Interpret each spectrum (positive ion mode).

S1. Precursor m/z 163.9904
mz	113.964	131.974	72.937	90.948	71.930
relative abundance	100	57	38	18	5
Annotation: Reads as inorganic or metal-containing ion. Elutes at 10.4 min.

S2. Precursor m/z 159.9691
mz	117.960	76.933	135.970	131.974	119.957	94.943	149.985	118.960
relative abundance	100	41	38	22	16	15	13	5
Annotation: Reads as inorganic or metal-containing ion. Elutes at 10.5 min.

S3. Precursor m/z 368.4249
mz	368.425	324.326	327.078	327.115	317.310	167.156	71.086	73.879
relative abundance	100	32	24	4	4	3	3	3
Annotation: Best ion formula, uncertain: C25H54N+. Elutes at 10.5 min.

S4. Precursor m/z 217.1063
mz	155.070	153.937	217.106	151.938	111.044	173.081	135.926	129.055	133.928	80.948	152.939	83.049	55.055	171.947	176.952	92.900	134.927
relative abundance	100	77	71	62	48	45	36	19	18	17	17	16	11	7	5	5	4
ion	C8H11O3+	-	C10H17O5+ (precursor)	-	C6H7O2+	C8H13O4+	-	C6H9O3+	-	-	-	C5H7O+	C4H7+	-	-	-	-
Annotation: Tentatively Lactone G (AA-DEG), O=C1CCCCC(=O)OCCOCCO1 or a related isomer (C10H16O5, [M+H]+). Elutes at 10.5 min.
Possible structures for C10H16O5 [M+H]+ (probability): Lactone G (AA-DEG), O=C1CCCCC(=O)OCCOCCO1: 43%; none of these: 57%

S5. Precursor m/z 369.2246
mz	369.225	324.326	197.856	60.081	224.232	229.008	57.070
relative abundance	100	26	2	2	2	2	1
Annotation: No confident formula. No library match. Elutes at 10.6 min.

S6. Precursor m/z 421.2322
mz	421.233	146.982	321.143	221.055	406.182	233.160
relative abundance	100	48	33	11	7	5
ion	C18H39NaO7P+ (precursor)	C2H5NaO4P+	-	C6H15NaO5P+	-	-
Annotation: Likely Tri(butoxyethyl)phosphate, CCCCOCCOP(=O)(OCCOCCCC)OCCOCCCC (C18H39O7P, [M+Na]+). Class: Organic phosphoric acids and derivatives. Elutes at 10.6 min.
Possible structures for C18H39O7P [M+Na]+ (probability): Tri(butoxyethyl)phosphate, CCCCOCCOP(=O)(OCCOCCCC)OCCOCCCC: 79%; none of these: 21%

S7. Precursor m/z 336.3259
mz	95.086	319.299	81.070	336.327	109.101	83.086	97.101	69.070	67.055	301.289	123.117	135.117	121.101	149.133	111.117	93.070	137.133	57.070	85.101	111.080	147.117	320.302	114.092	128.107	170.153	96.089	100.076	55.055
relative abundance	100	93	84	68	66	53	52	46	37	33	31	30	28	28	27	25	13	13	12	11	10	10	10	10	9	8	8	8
ion	C7H11+	C22H39O+	C6H9+	C22H42NO+ (precursor)	C8H13+	C6H11+	C7H13+	C5H9+	C5H7+	C22H37+	C9H15+	C10H15+	C9H13+	C11H17+	C8H15+	C7H9+	C10H17+	C4H9+	C6H13+	C7H11O+	C11H15+	-	C6H12NO+	C7H14NO+	C10H20NO+	-	C5H10NO+	C4H7+
Annotation: A weak lead: FA 22:2 amide, C22H41NO, [M+H]+. Elutes at 10.7 min.

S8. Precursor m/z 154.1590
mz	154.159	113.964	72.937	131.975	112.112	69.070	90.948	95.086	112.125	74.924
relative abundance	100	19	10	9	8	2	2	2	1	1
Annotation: Best ion formula, uncertain: C10H20N+. Elutes at 10.8 min.

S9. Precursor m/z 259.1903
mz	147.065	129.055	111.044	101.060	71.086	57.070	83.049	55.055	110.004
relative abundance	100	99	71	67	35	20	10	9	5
ion	C6H11O4+	C6H9O3+	C6H7O2+	C5H9O2+	C5H11+	C4H9+	C5H7O+	C4H7+	-
Annotation: Likely Mono(2-ethylhexyl) adipate, CCCCC(CC)COC(=O)CCCCC(=O)O or a close isomer (C14H26O4, [M+H]+). Class: Fatty Acyls. Elutes at 11.0 min.
Possible structures for C14H26O4 [M+H]+ (probability): Mono(2-ethylhexyl) adipate, CCCCC(CC)COC(=O)CCCCC(=O)O: 40%; Diisobutyl adipate, CC(C)COC(=O)CCCCC(=O)OCC(C)C: 4%; none of these: 56%

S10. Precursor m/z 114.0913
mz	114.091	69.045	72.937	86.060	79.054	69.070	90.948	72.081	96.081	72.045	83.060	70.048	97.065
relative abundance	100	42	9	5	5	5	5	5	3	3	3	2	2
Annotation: Ion C6H12NO+, likely [M+H]+ of C6H11NO; structure open. Elutes at 13.7 min.

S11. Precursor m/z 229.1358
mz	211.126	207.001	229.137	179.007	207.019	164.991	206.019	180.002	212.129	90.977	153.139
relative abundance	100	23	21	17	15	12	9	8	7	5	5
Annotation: Losses from the precursor: H2O to 211.126. Tentative formulas, best first: C11H21N2OS+ (28% of fragment height). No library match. Elutes at 13.8 min.

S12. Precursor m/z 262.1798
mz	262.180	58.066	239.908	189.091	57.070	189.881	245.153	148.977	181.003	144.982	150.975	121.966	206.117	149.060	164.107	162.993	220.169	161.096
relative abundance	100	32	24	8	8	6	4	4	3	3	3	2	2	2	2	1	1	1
ion	C16H24NO2+ (precursor)	C3H8N+	-	C12H13O2+	C4H9+	-	C16H21O2+	-	-	-	-	-	C12H16NO2+	C9H9O2+	C10H14NO+	-	C14H22NO+	C11H13O+
Annotation: Composition C16H24NO2+; not identified further. This scan alone may not settle the call. Elutes at 13.8 min.

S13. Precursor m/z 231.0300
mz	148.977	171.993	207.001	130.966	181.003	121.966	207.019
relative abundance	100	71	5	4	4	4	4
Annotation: Probably not a sample metabolite as such: iron adduct ion, FeC6H13N3O3+. Elutes at 13.8 min.

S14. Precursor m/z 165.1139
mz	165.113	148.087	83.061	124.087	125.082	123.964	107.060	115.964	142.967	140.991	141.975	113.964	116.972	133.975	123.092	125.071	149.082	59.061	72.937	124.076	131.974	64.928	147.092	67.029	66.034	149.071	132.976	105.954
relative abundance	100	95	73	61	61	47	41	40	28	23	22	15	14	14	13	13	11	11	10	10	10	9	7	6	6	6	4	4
ion	C8H13N4+ (precursor)	C8H10N3+	C4H7N2+	C6H10N3+	C5H9N4+	-	C6H7N2+	-	-	-	-	-	-	-	C7H11N2+	-	C7H9N4+	C2H7N2+	-	-	-	-	-	C3H3N2+	C4H4N+	-	-	-
Annotation: Composition C8H13N4+; not identified further. This scan alone may not settle the call. Elutes at 13.8 min.

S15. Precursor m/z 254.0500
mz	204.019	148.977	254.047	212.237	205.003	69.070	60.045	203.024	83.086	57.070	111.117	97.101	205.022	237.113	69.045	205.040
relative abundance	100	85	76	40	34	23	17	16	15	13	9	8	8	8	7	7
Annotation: Probably not a sample metabolite as such: iron adduct ion, FeC7H20NO3S+. Elutes at 13.9 min.

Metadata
Acquired on: Q Exactive
Study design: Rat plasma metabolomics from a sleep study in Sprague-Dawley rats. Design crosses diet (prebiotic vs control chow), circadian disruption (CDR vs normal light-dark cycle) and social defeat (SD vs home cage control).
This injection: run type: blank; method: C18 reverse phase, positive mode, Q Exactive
Dataset: ONR Primary - Rat - plasma
